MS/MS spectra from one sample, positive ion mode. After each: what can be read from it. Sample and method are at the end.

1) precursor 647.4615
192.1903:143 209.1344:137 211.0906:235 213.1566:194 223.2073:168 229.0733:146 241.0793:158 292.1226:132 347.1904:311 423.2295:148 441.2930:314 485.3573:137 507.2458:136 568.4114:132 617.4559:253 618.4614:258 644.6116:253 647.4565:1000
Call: Tentative composition C42H64O3P+. This scan alone may not settle the call. Elutes at 11.0 min.

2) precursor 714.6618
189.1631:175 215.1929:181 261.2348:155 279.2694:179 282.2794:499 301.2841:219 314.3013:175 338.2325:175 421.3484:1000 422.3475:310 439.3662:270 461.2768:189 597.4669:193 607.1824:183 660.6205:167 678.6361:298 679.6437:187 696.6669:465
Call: Tentative composition C43H88NO6+. This scan alone may not settle the call. Elutes at 11.0 min.

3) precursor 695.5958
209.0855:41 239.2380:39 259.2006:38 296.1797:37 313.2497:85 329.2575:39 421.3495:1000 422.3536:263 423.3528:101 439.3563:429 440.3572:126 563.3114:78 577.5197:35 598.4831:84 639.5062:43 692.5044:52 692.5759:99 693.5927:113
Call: The ion is C46H79O4+. Elutes at 11.2 min.

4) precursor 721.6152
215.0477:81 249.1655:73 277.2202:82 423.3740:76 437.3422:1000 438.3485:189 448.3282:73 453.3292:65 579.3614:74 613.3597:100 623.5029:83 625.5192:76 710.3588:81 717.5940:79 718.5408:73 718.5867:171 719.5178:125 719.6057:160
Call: Tentative composition C48H81O4+. This scan alone may not settle the call. Elutes at 11.2 min.
Peaks: 625.5192: C41H69O4+ | 623.5029: C41H67O4+ | 437.3422: C30H45O2+

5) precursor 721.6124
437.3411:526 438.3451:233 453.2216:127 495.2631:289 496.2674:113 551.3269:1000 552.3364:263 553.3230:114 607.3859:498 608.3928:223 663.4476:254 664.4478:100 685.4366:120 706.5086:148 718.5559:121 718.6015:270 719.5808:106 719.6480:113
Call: Tentative composition C48H81O4+. Some main peaks are unassigned, so the spectrum may be mixed. Elutes at 11.3 min.

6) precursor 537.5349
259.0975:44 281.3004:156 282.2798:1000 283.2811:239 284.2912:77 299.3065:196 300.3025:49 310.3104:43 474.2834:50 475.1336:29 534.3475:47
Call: C34H69N2O2+; most likely C34H68N2O2 as [M+H]+. No structure assigned. This scan alone may not settle the call. Elutes at 11.4 min.
Ranked candidates for C34H68N2O2 [M+H]+: 45% N-[2-(hexadecanoylamino)ethyl]hexadecanamide, CCCCCCCCCCCCCCCC(=O)NCCNC(=O)CCCCCCCCCCCCCCC | 55% something else
Peaks: 310.3104: C20H40NO+ | 299.3065: C18H39N2O+ | 282.2798: C18H36NO+

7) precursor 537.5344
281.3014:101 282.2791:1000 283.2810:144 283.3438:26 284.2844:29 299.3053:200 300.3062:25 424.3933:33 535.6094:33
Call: [M+H]+ of C34H68N2O2; a weak lead is N-[2-(hexadecanoylamino)ethyl]hexadecanamide, CCCCCCCCCCCCCCCC(=O)NCCNC(=O)CCCCCCCCCCCCCCC or something close to it. This scan alone may not settle the call. Elutes at 11.4 min.
Ranked candidates for C34H68N2O2 [M+H]+: 53% N-[2-(hexadecanoylamino)ethyl]hexadecanamide, CCCCCCCCCCCCCCCC(=O)NCCNC(=O)CCCCCCCCCCCCCCC | 47% something else
Peaks: 299.3053: C18H39N2O+ | 282.2791: C18H36NO+

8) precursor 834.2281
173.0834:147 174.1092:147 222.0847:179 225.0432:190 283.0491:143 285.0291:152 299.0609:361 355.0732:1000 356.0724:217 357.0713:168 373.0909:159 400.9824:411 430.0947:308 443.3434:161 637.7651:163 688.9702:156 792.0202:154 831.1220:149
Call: Reads as siloxane background ion. This scan alone may not settle the call. Elutes at 11.4 min.

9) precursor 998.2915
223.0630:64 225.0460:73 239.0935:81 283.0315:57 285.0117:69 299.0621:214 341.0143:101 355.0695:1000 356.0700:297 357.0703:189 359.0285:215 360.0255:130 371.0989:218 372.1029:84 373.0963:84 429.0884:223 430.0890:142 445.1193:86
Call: Reads as siloxane background ion. Elutes at 11.6 min.

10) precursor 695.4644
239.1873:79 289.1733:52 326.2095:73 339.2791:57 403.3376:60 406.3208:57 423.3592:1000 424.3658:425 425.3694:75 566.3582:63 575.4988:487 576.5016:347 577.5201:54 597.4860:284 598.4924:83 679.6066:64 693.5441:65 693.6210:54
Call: C37H69NaO8P+; most likely C37H69O8P as [M+Na]+. No structure assigned. This scan alone may not settle the call. Elutes at 12.0 min.
Peaks: 597.4860: C37H66NaO4+ | 575.4988: C35H68NaO4+ | 424.3658: C28H49NaO+•

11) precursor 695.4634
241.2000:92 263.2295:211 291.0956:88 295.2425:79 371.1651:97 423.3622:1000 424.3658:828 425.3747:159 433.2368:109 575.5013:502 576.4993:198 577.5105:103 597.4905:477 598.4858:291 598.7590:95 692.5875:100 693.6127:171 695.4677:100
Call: The ion is C37H69NaO8P+. This scan alone may not settle the call. Elutes at 12.0 min.

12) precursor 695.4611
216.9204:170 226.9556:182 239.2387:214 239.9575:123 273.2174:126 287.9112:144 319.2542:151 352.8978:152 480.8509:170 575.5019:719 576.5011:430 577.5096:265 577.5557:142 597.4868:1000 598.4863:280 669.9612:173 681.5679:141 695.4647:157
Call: C37H69NaO8P+; most likely C37H69O8P as [M+Na]+. No structure assigned. Elutes at 12.2 min.

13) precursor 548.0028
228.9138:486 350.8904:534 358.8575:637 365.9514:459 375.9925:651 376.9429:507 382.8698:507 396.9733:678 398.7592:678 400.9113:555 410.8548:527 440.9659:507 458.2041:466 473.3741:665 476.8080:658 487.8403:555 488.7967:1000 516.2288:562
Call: Reads as inorganic or metal-containing ion. Elutes at 12.5 min.

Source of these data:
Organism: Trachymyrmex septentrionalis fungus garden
Mass spectrometer: maXis
Sample metadata: extract: dichloromethane/methanol; material: fungus garden; method: C18 reversed phase, ESI, maXis Q-TOF
Dataset: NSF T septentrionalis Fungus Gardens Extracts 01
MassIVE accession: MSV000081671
